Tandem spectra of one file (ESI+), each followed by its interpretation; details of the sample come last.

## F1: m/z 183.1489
{Mz=183.149; abundance=100; ion=C10H19N2O+ (precursor) | Mz=138.128; abundance=52; ion=C9H16N+ (CH3NO lost) | Mz=155.154; abundance=31; ion=C9H19N2+ (CO lost) | Mz=70.065; abundance=13; ion=C4H8N+ | Mz=127.087; abundance=8; ion=C6H11N2O+ (C4H8 lost) | Mz=160.052; abundance=4 | Mz=113.034; abundance=4 | Mz=169.057; abundance=3 | Mz=86.096; abundance=2; ion=C5H12N+ (C5H7NO lost) | Mz=139.131; abundance=2 | Mz=156.158; abundance=1 | Mz=124.076; abundance=1}
What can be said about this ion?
Likely formula C10H18N2O ([M+H]+, ion C10H19N2O+). Likely class: Carboxylic acids and derivatives. Confidence 0.72. Retention 6.5 min.

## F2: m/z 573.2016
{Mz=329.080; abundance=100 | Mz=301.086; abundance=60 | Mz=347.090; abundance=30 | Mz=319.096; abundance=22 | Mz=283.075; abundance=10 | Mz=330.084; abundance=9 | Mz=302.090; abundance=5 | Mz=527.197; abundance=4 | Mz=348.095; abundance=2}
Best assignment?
Candidate ion formulas, none certain: C35H29N2O6+ 0.44. Retention 6.6 min.

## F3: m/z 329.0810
{Mz=301.086; abundance=100; ion=C20H13O3+ (CO lost) | Mz=319.096; abundance=37 | Mz=329.081; abundance=17; ion=C21H13O4+ (precursor) | Mz=283.075; abundance=15; ion=C20H11O2+ (CH2O2 lost) | Mz=302.089; abundance=9 | Mz=158.060; abundance=3 | Mz=320.100; abundance=3 | Mz=324.102; abundance=3}
Annotation?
Ion formula probably C21H13O4+. Confidence 0.63. Retention 6.6 min.

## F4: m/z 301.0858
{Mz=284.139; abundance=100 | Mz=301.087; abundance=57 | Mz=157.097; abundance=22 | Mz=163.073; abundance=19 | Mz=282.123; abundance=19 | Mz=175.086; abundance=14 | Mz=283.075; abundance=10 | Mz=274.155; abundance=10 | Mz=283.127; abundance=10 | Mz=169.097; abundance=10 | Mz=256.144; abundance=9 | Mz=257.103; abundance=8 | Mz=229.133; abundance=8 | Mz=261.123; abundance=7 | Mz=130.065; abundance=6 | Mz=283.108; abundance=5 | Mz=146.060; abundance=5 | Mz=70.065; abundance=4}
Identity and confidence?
Precursor loses H2O to 283.075. Small ions: 130.065 C9H8N+. Retention 6.7 min.

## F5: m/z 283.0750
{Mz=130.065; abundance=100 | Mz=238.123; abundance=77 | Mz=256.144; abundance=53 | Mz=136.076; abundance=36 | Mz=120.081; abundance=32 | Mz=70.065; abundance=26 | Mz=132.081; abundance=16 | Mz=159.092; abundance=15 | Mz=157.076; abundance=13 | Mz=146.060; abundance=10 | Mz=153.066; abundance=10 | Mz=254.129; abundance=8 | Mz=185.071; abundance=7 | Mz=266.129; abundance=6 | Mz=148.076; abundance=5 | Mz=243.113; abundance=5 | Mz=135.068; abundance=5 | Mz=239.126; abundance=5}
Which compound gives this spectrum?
Small ions: 159.092 C10H11N2+, 157.076 C10H9N2+, 153.066 C7H9N2O2+, 136.076 C8H10NO+, 132.081 C9H10N+, 130.065 C9H8N+, 120.081 C8H10N+, 70.065 C4H8N+. Possible markers: 159.092 (tryptophan immonium), 136.076 (tyrosine immonium), 130.065 (indole methylene). Retention 6.7 min.

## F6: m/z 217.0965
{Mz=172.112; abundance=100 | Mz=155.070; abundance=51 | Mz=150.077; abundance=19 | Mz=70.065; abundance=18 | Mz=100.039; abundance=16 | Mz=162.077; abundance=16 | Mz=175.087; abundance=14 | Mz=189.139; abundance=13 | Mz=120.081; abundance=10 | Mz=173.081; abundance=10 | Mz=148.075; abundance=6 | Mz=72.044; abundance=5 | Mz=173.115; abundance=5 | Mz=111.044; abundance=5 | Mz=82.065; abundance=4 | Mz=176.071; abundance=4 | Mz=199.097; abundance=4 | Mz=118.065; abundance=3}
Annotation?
Precursor loses C2H2O to 175.087. Small ions: 150.077 C6H8N5+, 120.081 C8H10N+, 100.039 C4H6NO2+, 70.065 C4H8N+. Possible markers: 70.065 (proline immonium). Retention 7.0 min.

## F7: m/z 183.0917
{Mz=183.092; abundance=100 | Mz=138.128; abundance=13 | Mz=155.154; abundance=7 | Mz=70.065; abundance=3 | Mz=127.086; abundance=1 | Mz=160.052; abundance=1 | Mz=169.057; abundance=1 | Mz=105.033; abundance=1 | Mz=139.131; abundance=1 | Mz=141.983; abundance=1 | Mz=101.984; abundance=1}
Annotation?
No annotation. Retention 7.3 min.

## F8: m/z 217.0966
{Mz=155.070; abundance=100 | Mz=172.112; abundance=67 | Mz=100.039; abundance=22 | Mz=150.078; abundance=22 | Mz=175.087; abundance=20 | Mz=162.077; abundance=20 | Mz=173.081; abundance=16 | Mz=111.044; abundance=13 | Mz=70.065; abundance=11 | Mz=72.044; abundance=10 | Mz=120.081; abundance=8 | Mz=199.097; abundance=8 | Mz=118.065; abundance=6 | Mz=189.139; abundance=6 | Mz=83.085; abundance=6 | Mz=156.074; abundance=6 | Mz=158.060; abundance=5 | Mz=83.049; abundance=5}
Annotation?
Precursor loses C2H2O to 175.087. Small ions: 120.081 C8H10N+, 118.065 C8H8N+, 100.039 C4H6NO2+, 83.085 C6H11+, 72.044 C3H6NO+, 70.065 C4H8N+. Retention 7.4 min.

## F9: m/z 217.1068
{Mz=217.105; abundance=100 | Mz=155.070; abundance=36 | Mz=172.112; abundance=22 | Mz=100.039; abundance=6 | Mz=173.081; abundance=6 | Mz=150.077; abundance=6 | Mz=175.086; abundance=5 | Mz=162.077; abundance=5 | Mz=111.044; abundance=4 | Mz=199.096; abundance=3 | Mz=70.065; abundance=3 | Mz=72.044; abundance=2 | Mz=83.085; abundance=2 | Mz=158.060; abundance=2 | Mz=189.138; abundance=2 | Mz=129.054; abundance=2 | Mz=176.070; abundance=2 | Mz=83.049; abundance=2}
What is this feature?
Small ions: 111.044 C6H7O2+, 83.085 C6H11+, 72.044 C3H6NO+, 70.065 C4H8N+. Retention 7.4 min.

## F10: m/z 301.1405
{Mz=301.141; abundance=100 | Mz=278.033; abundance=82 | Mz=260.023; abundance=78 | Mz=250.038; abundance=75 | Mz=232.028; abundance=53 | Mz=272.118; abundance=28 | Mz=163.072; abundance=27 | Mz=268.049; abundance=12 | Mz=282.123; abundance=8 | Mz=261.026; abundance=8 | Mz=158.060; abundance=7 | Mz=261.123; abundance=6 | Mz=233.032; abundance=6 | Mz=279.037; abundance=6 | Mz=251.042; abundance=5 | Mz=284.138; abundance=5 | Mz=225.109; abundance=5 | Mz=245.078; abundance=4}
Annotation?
Ion formula probably C16H22NaO4+. A better scan would help confirm this. Some main peaks are unassigned, so the spectrum may be mixed. Retention 7.5 min.

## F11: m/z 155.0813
{Mz=155.081; abundance=100; ion=C7H11N2O2+ (precursor) | Mz=113.964; abundance=15 | Mz=70.065; abundance=10; ion=C4H8N+ (C3H3NO2 lost) | Mz=127.086; abundance=10; ion=C6H11N2O+ (CO lost) | Mz=90.948; abundance=3 | Mz=82.065; abundance=3; ion=C5H8N+ (C2H3NO2 lost) | Mz=72.937; abundance=2 | Mz=131.974; abundance=2 | Mz=114.091; abundance=2 | Mz=99.092; abundance=2; ion=C5H11N2+ (C2O2 lost) | Mz=113.071; abundance=1; ion=C5H9N2O+ (C2H2O lost) | Mz=71.952; abundance=1 | Mz=83.049; abundance=1; ion=C5H7O+ (C2H4N2O lost) | Mz=111.044; abundance=1 | Mz=108.958; abundance=1}
Best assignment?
Ion formula C7H11N2O2+; adduct and structure open. Likely class: Carboxylic acids and derivatives. Confidence 0.99. Retention 7.8 min.

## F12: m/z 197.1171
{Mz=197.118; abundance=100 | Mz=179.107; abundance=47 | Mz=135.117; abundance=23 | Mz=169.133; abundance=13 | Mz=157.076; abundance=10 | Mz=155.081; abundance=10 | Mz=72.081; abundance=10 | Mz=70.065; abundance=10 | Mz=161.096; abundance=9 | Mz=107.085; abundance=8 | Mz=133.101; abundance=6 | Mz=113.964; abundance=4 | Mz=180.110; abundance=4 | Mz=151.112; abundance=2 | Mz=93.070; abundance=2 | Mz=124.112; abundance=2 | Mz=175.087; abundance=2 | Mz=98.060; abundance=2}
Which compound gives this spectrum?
Precursor loses H2O to 179.107, 2 H2O to 161.096, CH2O2 + H2O to 133.101. Small ions: 135.117 C10H15+, 133.101 C10H13+, 107.085 C8H11+, 72.081 C4H10N+. Retention 8.1 min.

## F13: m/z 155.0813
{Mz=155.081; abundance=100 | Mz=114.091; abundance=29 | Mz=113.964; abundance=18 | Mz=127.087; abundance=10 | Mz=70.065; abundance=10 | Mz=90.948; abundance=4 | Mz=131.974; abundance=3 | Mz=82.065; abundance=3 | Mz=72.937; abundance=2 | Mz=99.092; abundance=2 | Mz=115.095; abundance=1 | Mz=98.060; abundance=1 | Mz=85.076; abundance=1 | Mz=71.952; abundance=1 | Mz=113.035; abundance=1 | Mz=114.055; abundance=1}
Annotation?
Ion formula C7H11N2O2+; adduct and structure open. Retention 8.1 min.

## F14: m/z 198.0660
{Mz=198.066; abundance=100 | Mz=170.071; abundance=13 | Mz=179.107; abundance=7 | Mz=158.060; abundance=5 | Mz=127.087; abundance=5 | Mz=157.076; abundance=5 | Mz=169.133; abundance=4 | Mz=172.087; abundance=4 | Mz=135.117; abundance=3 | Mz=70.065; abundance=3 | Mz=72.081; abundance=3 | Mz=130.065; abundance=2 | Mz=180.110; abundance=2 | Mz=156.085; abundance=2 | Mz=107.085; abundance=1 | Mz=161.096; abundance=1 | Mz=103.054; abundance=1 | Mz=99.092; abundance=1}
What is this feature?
Precursor loses CO to 170.071. Small ions: 130.065 C9H8N+, 107.085 C8H11+, 103.054 C8H7+, 72.081 C4H10N+, 70.065 C4H8N+. Possible markers: 130.065 (indole methylene), 70.065 (proline immonium). Retention 8.3 min.

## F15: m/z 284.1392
{Mz=243.088; abundance=100 | Mz=130.065; abundance=89; ion=C9H8N+ | Mz=284.139; abundance=42; ion=C16H18N3O2+ (precursor) | Mz=170.060; abundance=15; ion=C11H8NO+ | Mz=132.081; abundance=9; ion=C9H10N+ | Mz=244.091; abundance=7 | Mz=70.065; abundance=4 | Mz=131.068; abundance=4 | Mz=153.066; abundance=4 | Mz=115.087; abundance=4 | Mz=125.071; abundance=2 | Mz=267.113; abundance=2}
What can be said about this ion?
cyclo(L-Trp-L-Pro), O=C1NC(Cc2c[nH]c3ccccc23)C(=O)N2CCCC12 or a close isomer (C16H17N3O2, [M+H]+). Likely class: Carboxylic acids and derivatives. Confidence 0.98. Retention 8.5 min.
Structure candidates for C16H17N3O2 [M+H]+, most likely first: 0.98 cyclo(L-Trp-L-Pro), O=C1NC(Cc2c[nH]c3ccccc23)C(=O)N2CCCC12; 0.02 something else

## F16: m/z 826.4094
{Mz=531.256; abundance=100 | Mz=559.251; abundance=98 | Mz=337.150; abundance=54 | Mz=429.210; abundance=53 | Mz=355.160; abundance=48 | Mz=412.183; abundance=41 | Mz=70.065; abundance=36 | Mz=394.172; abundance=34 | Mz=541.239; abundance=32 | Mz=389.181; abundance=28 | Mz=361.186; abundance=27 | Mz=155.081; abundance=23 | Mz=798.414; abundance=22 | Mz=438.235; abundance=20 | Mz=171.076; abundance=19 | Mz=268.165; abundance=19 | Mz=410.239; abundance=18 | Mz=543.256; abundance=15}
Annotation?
Precursor loses CO to 798.414. Small ions: 171.076 C7H11N2O3+, 70.065 C4H8N+. Possible markers: 70.065 (proline immonium). Retention 8.7 min.

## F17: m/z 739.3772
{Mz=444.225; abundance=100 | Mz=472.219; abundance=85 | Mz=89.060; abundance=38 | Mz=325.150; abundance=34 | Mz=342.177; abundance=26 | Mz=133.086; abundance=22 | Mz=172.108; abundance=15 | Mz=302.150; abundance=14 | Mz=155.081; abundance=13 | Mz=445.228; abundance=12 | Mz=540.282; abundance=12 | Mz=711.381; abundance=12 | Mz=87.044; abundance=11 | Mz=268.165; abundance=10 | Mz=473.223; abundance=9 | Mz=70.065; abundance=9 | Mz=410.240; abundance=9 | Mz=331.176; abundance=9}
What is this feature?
Precursor loses CO to 711.381. Small ions: 172.108 C7H14N3O2+, 133.086 C6H13O3+, 89.060 C4H9O2+, 87.044 C4H7O2+, 70.065 C4H8N+. Possible markers: 133.086 (polyethylene glycol unit), 89.060 (polyethylene glycol unit). Retention 8.7 min.

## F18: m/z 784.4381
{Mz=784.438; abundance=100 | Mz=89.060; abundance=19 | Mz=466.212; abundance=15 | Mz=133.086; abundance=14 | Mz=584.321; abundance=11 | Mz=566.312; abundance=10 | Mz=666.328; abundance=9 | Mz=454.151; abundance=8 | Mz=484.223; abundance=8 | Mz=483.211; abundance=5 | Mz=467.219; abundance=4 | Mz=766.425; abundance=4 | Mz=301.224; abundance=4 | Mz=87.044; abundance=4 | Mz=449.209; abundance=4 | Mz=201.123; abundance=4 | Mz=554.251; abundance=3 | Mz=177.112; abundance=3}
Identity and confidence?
Precursor loses H2O to 766.425. Small ions: 133.086 C6H13O3+, 89.060 C4H9O2+, 87.044 C4H7O2+. Possible markers: 133.086 (polyethylene glycol unit), 89.060 (polyethylene glycol unit). Retention 8.7 min.

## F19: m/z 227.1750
{Mz=227.175; abundance=100; ion=C12H23N2O2+ (precursor) | Mz=86.096; abundance=52; ion=C5H12N+ | Mz=199.180; abundance=33; ion=C11H23N2O+ (CO lost) | Mz=182.154; abundance=19; ion=C11H20NO+ (CH3NO lost) | Mz=154.159; abundance=17; ion=C10H20N+ (C2H3NO2 lost) | Mz=213.066; abundance=6 | Mz=114.091; abundance=4; ion=C6H12NO+ | Mz=69.070; abundance=2 | Mz=185.071; abundance=2 | Mz=200.184; abundance=2 | Mz=87.100; abundance=1}
What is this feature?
Tentatively Cyclo(L-leucyl-leucyl), CC(C)CC1NC(=O)C(CC(C)C)NC1=O or a related isomer (C12H22N2O2, [M+H]+). Likely class: Carboxylic acids and derivatives. Confidence 0.51. Retention 8.7 min.
Structure candidates for C12H22N2O2 [M+H]+, most likely first: 0.51 Cyclo(L-leucyl-leucyl), CC(C)CC1NC(=O)C(CC(C)C)NC1=O; 0.04 Cyclo-(Leu-Ile), CCC(C)C1N=C(O)C(CC(C)C)N=C1O; 0.45 something else

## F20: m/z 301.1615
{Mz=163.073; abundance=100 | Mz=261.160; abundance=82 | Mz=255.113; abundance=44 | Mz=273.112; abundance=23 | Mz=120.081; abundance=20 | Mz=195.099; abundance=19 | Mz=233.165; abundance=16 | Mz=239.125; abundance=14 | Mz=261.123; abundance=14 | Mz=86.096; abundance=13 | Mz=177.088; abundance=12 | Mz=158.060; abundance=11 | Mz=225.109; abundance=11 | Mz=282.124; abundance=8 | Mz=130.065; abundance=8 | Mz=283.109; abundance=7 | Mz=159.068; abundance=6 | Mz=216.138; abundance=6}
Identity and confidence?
Small ions: 130.065 C9H8N+, 120.081 C8H10N+, 86.096 C5H12N+. Possible markers: 120.081 (phenylalanine immonium). Retention 8.8 min.

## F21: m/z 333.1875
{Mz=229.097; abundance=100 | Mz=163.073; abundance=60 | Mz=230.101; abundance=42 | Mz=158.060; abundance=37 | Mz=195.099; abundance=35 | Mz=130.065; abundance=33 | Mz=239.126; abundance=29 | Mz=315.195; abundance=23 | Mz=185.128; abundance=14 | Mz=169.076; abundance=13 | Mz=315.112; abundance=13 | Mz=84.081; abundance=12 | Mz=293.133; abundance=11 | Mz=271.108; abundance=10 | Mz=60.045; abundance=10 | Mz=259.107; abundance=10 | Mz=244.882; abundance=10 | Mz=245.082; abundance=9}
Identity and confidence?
Small ions: 130.065 C9H8N+, 84.081 C5H10N+, 60.045 C2H6NO+. Possible markers: 130.065 (indole methylene). Retention 8.9 min.

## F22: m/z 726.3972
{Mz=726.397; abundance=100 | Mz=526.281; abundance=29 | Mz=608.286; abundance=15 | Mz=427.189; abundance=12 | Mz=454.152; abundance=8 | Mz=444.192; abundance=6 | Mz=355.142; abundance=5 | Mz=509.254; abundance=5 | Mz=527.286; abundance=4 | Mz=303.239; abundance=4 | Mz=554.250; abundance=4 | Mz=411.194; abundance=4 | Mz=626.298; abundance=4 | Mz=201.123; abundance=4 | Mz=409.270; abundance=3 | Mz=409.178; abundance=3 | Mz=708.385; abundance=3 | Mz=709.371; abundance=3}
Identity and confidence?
Precursor loses NH3 to 709.371, H2O to 708.385. Retention 9.0 min.

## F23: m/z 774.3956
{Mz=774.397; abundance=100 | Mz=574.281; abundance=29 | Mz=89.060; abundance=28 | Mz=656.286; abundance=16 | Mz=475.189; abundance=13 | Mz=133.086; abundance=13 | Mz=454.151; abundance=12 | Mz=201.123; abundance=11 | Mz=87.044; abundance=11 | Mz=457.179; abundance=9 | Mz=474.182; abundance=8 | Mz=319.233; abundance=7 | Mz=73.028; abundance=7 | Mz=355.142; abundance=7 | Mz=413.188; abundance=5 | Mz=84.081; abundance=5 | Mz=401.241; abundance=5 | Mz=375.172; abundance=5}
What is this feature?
Small ions: 133.086 C6H13O3+, 89.060 C4H9O2+, 87.044 C4H7O2+, 84.081 C5H10N+, 73.028 C3H5O2+. Possible markers: 133.086 (polyethylene glycol unit), 89.060 (polyethylene glycol unit), 84.081 (lysine or pipecolate immonium). Retention 9.0 min.

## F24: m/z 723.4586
{Mz=723.459; abundance=100; ion=C42H63N2O8+ (precursor) | Mz=89.060; abundance=30 | Mz=133.086; abundance=18 | Mz=523.344; abundance=13; ion=C33H47O5+ | Mz=605.349; abundance=10; ion=C37H49O7+ | Mz=87.044; abundance=8; ion=C4H7O2+ | Mz=425.197; abundance=6; ion=C25H29O6+ | Mz=577.354; abundance=5; ion=C36H49O6+ | Mz=177.112; abundance=5 | Mz=73.028; abundance=5; ion=C3H5O2+ | Mz=506.318; abundance=3 | Mz=102.068; abundance=3 | Mz=706.433; abundance=3; ion=C42H60NO8+ (NH3 lost) | Mz=525.298; abundance=3; ion=C30H41N2O6+ | Mz=117.091; abundance=2; ion=C6H13O2+ | Mz=443.208; abundance=2; ion=C25H31O7+ | Mz=80.054; abundance=2 | Mz=606.353; abundance=2}
Identity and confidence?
Ion formula probably C42H63N2O8+. Confidence 0.57. Retention 9.1 min.

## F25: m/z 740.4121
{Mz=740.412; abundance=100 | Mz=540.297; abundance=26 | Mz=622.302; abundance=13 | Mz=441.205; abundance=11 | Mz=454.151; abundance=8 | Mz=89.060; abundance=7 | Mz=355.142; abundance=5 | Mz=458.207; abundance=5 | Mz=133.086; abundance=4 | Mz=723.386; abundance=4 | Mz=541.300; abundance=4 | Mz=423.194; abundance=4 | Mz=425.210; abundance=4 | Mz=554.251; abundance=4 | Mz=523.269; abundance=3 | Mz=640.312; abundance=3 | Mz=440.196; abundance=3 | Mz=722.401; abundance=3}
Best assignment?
Precursor loses NH3 to 723.386, H2O to 722.401. Small ions: 133.086 C6H13O3+, 89.060 C4H9O2+. Possible markers: 133.086 (polyethylene glycol unit), 89.060 (polyethylene glycol unit). Retention 9.1 min.

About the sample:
Sample origin: Micromonospora chokoriensis
Instrument: Q Exactive
Study design: Micromonospora chokoriensis strains were grown on A1 agar and extracted to look for desferrioxamine and ferrioxamine siderophores.
Method: Q Exactive
Extract: Bligh and Dyer extraction, lower layer, methanol reconstituted
Medium: A1 agar
Title: Micromonospora DesFerrioxamines
Accession: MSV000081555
